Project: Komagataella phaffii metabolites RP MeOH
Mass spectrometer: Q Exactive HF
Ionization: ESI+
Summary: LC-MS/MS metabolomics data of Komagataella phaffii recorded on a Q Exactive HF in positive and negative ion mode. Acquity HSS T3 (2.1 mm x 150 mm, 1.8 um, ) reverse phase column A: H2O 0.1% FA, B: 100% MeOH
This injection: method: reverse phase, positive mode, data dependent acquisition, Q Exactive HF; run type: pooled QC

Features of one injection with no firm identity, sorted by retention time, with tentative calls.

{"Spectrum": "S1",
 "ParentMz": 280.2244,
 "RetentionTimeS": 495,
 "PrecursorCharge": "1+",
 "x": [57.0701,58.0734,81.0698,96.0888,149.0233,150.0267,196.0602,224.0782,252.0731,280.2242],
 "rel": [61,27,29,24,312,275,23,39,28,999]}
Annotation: Composition C15H31NNaO2+; not identified further. This ion alone may not settle the call.

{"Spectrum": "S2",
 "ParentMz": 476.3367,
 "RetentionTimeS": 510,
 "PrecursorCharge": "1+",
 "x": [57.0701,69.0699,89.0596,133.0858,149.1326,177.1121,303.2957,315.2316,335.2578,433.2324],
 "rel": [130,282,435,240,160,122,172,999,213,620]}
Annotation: Tentative composition C28H46NO5+. Confidence 0.55.
Candidates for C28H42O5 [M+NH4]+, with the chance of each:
  Chaxine B, CC(C)C(C)C=CC(C)C1CCC2C(=CC(=O)OC3(C)CCC(O)CC3=O)C(=O)CCC21C: 0.10
  none of these: 0.90

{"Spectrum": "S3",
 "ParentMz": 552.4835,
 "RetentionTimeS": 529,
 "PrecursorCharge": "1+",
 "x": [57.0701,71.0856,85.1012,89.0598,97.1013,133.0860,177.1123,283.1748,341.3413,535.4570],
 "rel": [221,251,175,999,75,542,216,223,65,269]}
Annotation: Tentatively CCCCCCCCCCCCCCCCCCOCCOCCOCCOCCOCCOCCO or a related isomer (C30H62O7, [M+NH4]+). Confidence 0.66.
Candidates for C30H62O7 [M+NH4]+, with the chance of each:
  CCCCCCCCCCCCCCCCCCOCCOCCOCCOCCOCCOCCO: 0.66
  none of these: 0.34

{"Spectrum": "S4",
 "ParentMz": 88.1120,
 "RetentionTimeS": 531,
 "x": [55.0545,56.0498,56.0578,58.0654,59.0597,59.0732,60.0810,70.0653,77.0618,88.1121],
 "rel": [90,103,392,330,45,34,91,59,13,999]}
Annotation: Composition C5H14N+; not identified further.

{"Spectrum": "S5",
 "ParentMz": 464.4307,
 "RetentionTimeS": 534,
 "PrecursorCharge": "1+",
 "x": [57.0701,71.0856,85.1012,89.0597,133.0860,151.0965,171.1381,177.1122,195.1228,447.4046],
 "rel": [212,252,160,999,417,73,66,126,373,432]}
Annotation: Assigned ions: 447.4046 C26H55O5+, 195.1228 C8H19O5+. Tentatively 2-[2-[2-(2-octadecoxyethoxy)ethoxy]ethoxy]ethanol, CCCCCCCCCCCCCCCCCCOCCOCCOCCOCCO or a related isomer (C26H54O5, [M+NH4]+). Confidence 0.67.
Candidates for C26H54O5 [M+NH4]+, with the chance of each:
  2-[2-[2-(2-octadecoxyethoxy)ethoxy]ethoxy]ethanol, CCCCCCCCCCCCCCCCCCOCCOCCOCCOCCO: 0.67
  none of these: 0.33

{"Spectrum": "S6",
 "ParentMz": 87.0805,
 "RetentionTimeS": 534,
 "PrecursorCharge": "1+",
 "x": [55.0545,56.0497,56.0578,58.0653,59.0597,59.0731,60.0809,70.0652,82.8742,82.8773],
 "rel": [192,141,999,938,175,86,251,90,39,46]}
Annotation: Ion C5H11O+, likely [M+H]+ of C5H10O; structure open. Much of the strong signal is not assigned to this ion.

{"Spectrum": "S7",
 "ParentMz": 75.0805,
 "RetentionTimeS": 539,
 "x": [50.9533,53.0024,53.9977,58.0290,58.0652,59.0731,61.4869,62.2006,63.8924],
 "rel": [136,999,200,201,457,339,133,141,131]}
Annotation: Tentative composition C4H11O+. A better scan would help confirm this.

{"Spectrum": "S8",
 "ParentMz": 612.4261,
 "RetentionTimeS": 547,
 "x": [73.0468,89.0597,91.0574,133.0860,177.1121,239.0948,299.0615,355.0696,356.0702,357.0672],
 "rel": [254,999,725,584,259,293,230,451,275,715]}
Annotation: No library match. No formula scored well. Low-mass fragments fit 133.0860 C6H13O3+, 89.0597 C4H9O2+.

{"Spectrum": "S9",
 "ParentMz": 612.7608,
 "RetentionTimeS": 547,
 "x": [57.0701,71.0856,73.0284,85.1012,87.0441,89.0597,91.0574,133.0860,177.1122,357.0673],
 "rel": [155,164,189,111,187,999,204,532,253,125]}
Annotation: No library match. No formula scored well. Low-mass fragments fit 133.0860 C6H13O3+, 89.0597 C4H9O2+, 73.0284 C3H5O2+.

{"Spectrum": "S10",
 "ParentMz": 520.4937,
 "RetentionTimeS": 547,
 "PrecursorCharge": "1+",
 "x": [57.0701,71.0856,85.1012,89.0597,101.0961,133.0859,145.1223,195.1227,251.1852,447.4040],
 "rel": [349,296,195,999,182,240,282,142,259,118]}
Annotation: Tentatively 2-[2-[2-(2-docosoxyethoxy)ethoxy]ethoxy]ethanol, CCCCCCCCCCCCCCCCCCCCCCOCCOCCOCCOCCO or a related isomer (C30H62O5, [M+NH4]+). Confidence 0.53.
Candidates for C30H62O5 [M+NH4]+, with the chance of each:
  2-[2-[2-(2-docosoxyethoxy)ethoxy]ethoxy]ethanol, CCCCCCCCCCCCCCCCCCCCCCOCCOCCOCCOCCO: 0.53
  none of these: 0.47

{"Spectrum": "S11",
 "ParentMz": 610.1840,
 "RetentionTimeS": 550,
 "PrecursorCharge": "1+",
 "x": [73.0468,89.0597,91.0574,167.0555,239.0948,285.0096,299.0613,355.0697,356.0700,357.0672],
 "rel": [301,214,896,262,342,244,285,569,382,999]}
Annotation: Reads as siloxane background ion. A better scan would help confirm this. Confidence 0.93.

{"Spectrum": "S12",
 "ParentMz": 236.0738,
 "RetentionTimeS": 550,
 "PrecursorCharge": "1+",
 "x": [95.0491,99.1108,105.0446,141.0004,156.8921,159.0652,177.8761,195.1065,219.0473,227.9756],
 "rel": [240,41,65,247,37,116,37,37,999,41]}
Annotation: Peaks explained: 219.0473 C12H11O2S+, 141.0004 C6H5O2S+. [M+NH4]+ of C12H10O2S, probably Diphenylsulfone, O=S(=O)(c1ccccc1)c1ccccc1. Confidence 0.73.
Candidates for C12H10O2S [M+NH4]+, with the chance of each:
  Diphenylsulfone, O=S(=O)(c1ccccc1)c1ccccc1: 0.73
  none of these: 0.27

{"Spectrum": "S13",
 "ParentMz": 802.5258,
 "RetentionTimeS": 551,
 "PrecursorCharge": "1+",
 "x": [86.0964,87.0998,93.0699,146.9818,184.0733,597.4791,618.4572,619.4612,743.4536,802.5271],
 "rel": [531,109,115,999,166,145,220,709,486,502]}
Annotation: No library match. No formula scored well. Losses from the precursor: C3H9N to 743.4536. Low-mass fragments fit 93.0699 C7H9+, 86.0964 C5H12N+.

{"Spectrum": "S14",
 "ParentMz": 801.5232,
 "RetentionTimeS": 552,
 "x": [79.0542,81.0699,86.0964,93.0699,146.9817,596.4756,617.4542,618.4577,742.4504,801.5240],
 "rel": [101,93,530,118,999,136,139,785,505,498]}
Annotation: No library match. No formula scored well. Losses from the precursor: C3H9N to 742.4504. Low-mass fragments fit 93.0699 C7H9+, 86.0964 C5H12N+, 79.0542 C6H7+.

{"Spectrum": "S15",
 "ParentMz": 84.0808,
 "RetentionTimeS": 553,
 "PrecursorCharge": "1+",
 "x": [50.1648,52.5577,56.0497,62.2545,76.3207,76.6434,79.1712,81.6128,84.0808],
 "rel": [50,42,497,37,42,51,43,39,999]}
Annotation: Ion C5H10N+, likely [M+H]+ of C5H9N; structure open. A better scan would help confirm this. Confidence 0.84.
Candidates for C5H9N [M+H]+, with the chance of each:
  1-methyl-1-azaspiro[2.2]pentane, CN1CC12CC2: 0.06
  2-Methylbutyronitrile, CCC(C)C#N: 0.04
  N-ethylcyclopropen-1-amine, CCNC1=CC1: 0.04
  none of these: 0.86

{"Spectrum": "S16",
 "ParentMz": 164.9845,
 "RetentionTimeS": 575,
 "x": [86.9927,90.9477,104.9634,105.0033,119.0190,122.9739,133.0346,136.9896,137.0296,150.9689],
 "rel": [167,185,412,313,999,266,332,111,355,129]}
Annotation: Reads as inorganic or metal-containing ion. A better scan would help confirm this. Confidence 0.78.

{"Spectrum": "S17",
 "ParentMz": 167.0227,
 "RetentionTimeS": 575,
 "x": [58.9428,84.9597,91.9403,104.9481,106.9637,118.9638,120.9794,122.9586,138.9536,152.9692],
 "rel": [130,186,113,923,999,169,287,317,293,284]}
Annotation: Reads as inorganic or metal-containing ion. Confidence 0.80.

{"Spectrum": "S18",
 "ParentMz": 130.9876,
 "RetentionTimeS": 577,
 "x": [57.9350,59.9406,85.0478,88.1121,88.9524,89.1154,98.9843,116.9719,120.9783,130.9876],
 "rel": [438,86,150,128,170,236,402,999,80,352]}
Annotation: Reads as inorganic or metal-containing ion. Confidence 0.65.

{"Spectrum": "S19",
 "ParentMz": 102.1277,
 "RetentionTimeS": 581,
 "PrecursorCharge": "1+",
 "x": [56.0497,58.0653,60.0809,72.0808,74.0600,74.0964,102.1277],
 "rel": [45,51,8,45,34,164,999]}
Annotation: Main product ions: 74.0964 C4H12N+, 72.0808 C4H10N+, 60.0809 C3H10N+, 58.0653 C3H8N+. [M+H]+ of C6H15N, probably Triethylamine, CCN(CC)CC. Confidence 0.77.
Candidates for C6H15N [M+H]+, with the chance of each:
  Triethylamine, CCN(CC)CC: 0.77
  none of these: 0.23

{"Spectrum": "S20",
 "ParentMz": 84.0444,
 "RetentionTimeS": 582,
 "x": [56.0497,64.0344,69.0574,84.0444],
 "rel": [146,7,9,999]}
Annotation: Ion C4H6NO+, likely [M+H]+ of C4H5NO; structure open. Confidence 0.90.
Candidates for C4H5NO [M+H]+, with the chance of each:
  3-methylideneazetidin-2-one, C=C1CNC1=O: 0.06
  allyl isocyanate, C=CCN=C=O: 0.04
  3-ethenylaziridin-2-one, C=CC1NC1=O: 0.03
  none of these: 0.87

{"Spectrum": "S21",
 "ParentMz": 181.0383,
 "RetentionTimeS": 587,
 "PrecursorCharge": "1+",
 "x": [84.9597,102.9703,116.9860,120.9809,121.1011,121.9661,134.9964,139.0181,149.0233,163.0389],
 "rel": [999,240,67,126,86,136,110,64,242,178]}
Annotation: Reads as calcium adduct ion (CaC4H13O5+). Confidence 0.87.

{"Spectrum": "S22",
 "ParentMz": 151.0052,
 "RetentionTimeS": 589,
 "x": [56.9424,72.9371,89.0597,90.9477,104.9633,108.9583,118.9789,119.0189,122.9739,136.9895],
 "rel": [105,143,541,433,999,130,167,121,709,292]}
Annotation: Reads as inorganic or metal-containing ion. Confidence 0.80.

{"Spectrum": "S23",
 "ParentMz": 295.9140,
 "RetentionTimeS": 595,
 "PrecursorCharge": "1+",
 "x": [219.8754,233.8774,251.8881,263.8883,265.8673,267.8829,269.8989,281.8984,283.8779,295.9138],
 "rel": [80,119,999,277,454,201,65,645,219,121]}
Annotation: Reads as inorganic or metal-containing ion. Confidence 0.80.

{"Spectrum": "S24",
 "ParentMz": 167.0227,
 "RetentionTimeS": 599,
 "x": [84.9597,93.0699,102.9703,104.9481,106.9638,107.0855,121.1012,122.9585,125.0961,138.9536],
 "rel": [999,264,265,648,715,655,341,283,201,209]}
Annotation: Reads as inorganic or metal-containing ion. Confidence 0.80.

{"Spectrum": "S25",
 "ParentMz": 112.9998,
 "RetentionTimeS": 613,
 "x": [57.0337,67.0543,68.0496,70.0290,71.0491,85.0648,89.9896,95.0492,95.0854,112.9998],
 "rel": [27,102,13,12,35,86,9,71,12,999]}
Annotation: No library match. No formula scored well.

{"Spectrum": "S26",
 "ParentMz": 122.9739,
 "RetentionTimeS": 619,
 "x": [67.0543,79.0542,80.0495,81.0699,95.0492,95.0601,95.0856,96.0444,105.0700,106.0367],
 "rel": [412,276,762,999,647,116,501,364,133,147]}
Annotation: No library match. No formula scored well.

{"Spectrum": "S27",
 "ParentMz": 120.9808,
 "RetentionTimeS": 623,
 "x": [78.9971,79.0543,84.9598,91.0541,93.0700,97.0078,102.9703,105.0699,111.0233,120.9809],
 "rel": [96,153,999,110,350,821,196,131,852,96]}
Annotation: Reads as calcium adduct ion (CaC2H4NONa+). Confidence 0.73.

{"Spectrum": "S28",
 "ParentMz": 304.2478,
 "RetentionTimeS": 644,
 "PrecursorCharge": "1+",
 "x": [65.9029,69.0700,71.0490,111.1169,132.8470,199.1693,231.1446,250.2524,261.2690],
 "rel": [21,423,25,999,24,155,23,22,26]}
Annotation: Likely 2,2,4-Trimethyl-1,3-pentadienol diisobutyrate, CC(C)C(=O)OCC(C)(C)C(OC(=O)C(C)C)C(C)C or a close isomer (C16H30O4, [M+NH4]+). Confidence 0.82.
Candidates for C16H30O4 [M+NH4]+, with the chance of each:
  2,2,4-Trimethyl-1,3-pentadienol diisobutyrate, CC(C)C(=O)OCC(C)(C)C(OC(=O)C(C)C)C(C)C: 0.45
  none of these: 0.55

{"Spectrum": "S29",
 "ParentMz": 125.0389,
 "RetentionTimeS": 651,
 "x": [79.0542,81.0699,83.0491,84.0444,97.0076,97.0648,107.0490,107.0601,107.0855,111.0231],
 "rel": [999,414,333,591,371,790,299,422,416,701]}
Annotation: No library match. No formula scored well. Losses from the precursor: C2H4 to 97.0076.

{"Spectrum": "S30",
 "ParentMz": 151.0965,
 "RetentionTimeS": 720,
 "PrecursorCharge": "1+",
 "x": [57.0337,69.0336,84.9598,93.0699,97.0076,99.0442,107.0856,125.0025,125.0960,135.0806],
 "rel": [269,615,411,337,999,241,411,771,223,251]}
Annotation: Main product ions: 99.0442 C5H7O2+, 69.0336 C4H5O+, 57.0337 C3H5O+. Ion C6H15O4+, likely [M+H]+ of C6H14O4; structure open. Much of the strong signal is not assigned to this ion.
